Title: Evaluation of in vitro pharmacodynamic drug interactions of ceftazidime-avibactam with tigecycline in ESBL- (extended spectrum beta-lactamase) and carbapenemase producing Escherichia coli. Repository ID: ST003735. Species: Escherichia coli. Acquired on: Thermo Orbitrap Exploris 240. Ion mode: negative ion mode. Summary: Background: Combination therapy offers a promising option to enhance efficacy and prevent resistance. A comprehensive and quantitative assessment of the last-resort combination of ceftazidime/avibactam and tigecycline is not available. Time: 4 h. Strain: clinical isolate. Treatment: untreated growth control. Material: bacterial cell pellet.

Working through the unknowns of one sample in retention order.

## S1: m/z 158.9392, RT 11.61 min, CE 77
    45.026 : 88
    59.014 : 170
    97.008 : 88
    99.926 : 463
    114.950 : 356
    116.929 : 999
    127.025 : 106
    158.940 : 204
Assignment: Likely inorganic or metal-containing ion.

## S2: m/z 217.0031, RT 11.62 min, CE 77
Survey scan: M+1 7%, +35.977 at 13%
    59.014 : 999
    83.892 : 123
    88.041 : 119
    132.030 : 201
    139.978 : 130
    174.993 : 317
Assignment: Precursor loses C2H2O to 174.993. Ranked ion formulas (unconfirmed): C4H11O6P2- (score 0.14, explains 51%). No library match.

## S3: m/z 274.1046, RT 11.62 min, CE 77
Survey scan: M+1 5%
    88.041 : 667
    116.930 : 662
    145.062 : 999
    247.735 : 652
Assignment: Tentative composition C10H16N3O6-.
Chance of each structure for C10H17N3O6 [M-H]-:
  CNC(CC(=O)O)C(=O)NCC(=O)NC(C)C(=O)O (in silico) 0.07
  Ala-Asp-Ala, CC(N)C(=O)NC(CC(=O)O)C(=O)NC(C)C(=O)O 0.03
  none of these 0.90
Peak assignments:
  88.041 C3H6NO2- (C7H10N2O4 lost)
  145.062 C5H9N2O3- (C5H7NO3 lost)

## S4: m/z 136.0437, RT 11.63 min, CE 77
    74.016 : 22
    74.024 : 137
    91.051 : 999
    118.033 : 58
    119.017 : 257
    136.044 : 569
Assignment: Tentative composition C4H10NO2S-. Much of the strong signal is not assigned to this ion.

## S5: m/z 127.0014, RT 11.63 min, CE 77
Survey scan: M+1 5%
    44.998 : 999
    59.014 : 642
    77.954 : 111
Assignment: Probably not a sample metabolite as such: salt cluster ion, C3H4O4Na-. This scan alone may not settle the call.

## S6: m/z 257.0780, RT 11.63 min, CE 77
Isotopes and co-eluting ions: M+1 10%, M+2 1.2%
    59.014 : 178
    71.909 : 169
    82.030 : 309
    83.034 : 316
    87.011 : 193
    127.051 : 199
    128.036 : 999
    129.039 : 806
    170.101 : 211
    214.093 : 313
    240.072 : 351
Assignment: The ion is C10H13N2O6-.

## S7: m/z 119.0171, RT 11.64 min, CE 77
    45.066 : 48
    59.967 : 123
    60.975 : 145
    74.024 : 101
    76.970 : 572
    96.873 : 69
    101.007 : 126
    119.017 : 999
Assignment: Tentative composition C4H7O2S-.
Peak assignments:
  60.975 CHOS- (C3H6O lost)
  76.970 CHO2S- (C3H6 lost)
  101.007 C4H5OS- (H2O lost)
  119.017 C4H7O2S- precursor

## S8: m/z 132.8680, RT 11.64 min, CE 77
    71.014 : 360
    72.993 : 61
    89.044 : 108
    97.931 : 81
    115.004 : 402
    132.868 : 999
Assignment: Formula: undetermined. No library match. The spectrum may be mixed.

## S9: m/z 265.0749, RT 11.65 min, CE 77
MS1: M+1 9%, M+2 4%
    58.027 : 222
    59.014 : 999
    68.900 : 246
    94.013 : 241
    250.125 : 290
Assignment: Tentative composition C10H17O6S-. This scan alone may not settle the call.
Peak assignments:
  59.014 C2H3O2-

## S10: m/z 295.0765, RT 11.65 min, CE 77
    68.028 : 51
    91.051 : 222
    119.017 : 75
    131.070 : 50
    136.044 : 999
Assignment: Ranked ion formulas (unconfirmed): C13H15N2O4S- (score 0.28, explains 79%). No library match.

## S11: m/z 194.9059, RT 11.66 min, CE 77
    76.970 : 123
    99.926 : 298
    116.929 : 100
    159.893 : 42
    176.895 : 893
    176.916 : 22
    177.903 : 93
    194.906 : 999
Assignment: Likely inorganic or metal-containing ion.

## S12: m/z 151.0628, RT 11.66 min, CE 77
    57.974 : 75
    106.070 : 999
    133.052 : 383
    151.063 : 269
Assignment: Tentative composition C6H7N4O-. Much of the strong signal is not assigned to this ion.

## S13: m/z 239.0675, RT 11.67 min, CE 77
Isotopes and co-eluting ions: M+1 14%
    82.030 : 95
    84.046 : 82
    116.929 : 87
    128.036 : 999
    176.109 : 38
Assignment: Likely formula C10H12N2O5 ([M-H]-, ion C10H11N2O5-).
Chance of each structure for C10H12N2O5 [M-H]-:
  O=C1CCC(C(=O)OC(=O)C2CCC(=O)N2)N1 0.32
  O=C1CCC(C(=O)N2C(=O)CCC2C(=O)O)N1 0.12
  O=C1CCCN1C(=O)OC(=O)N1CCCC1=O 0.03
  none of these 0.53
Peak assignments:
  82.030 C4H4NO- (C6H7NO4 lost)
  84.046 C4H6NO- (C6H5NO4 lost)
  128.036 C5H6NO3- (C5H5NO2 lost)

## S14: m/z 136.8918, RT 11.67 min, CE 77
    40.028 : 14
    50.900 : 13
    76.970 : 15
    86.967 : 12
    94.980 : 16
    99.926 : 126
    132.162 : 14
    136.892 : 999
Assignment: Likely inorganic or metal-containing ion. This scan alone may not settle the call.

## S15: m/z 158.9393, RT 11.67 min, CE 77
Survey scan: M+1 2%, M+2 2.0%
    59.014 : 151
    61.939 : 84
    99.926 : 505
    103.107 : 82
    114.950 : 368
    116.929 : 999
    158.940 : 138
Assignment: Likely inorganic or metal-containing ion.

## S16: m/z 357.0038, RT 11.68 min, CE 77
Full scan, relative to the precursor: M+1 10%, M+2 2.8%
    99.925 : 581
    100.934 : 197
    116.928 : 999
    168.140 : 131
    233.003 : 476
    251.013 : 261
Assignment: Likely inorganic or metal-containing ion.
